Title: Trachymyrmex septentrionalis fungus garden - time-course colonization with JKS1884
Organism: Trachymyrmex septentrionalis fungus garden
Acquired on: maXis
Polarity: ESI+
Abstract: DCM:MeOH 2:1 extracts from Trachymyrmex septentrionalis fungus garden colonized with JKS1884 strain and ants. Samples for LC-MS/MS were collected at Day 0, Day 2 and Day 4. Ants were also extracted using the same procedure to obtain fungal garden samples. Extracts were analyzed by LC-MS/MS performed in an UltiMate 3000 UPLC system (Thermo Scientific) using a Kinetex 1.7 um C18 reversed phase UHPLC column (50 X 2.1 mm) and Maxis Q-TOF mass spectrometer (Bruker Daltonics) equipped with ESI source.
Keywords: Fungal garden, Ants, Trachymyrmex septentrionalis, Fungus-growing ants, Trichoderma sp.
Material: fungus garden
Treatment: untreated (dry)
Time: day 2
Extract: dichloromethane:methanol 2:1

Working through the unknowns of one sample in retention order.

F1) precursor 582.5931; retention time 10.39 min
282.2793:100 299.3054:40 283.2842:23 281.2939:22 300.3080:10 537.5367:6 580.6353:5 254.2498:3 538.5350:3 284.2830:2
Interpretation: Likely formula C36H72N2O2 ([M+NH4]+, ion C36H76N3O2+).
Peaks:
- 282.2793 C18H36NO+
- 299.3054 C18H39N2O+
- 537.5367 C34H69N2O2+ (loss of C2H7N)
Chance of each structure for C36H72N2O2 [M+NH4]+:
- N-[2-(hexadecanoylamino)ethyl]octadecanamide, CCCCCCCCCCCCCCCCCC(=O)NCCNC(=O)CCCCCCCCCCCCCCC 48%
- something else 52%

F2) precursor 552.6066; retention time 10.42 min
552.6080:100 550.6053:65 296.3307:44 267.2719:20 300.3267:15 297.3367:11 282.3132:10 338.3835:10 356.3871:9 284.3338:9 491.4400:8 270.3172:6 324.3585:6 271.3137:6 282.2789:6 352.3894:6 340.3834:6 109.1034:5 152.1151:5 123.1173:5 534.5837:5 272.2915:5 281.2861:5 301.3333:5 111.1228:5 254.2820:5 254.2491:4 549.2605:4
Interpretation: Best ion formula, uncertain: C37H78NO+.

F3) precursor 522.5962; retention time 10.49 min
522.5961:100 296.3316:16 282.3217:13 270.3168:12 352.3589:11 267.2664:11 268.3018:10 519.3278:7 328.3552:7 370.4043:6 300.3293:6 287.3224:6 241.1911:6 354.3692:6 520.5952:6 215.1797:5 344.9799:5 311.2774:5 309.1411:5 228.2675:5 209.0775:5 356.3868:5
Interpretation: Best ion formula, uncertain: C36H76N+.

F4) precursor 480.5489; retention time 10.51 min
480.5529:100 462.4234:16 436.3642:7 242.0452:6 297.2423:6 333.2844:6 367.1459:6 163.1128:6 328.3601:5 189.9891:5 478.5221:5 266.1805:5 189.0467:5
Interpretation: Best ion formula, uncertain: C33H70N+. A better scan would help confirm this.

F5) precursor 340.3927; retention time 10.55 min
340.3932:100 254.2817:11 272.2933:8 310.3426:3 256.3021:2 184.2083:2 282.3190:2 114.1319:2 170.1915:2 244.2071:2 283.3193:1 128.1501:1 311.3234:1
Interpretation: Ion formula C23H50N+; adduct and structure open. A better scan would help confirm this.

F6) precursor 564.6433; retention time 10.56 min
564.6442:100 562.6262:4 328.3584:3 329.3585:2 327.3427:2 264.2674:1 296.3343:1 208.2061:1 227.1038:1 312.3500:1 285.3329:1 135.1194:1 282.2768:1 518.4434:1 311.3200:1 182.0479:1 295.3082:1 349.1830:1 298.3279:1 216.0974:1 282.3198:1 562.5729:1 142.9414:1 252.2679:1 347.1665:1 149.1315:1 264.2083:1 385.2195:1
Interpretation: Ion formula C39H82N+; adduct and structure open.

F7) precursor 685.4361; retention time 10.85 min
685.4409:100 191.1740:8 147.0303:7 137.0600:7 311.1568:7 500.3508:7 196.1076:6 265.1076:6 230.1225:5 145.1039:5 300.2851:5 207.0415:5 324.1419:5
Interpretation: Likely siloxane background ion. A better scan would help confirm this.

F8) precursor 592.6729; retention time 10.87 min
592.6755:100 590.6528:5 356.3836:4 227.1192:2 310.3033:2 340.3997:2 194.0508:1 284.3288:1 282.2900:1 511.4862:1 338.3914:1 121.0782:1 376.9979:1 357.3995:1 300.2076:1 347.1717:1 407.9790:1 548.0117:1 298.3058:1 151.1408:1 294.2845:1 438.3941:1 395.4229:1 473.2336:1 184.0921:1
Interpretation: Best ion formula, uncertain: C41H86N+. A better scan would help confirm this.
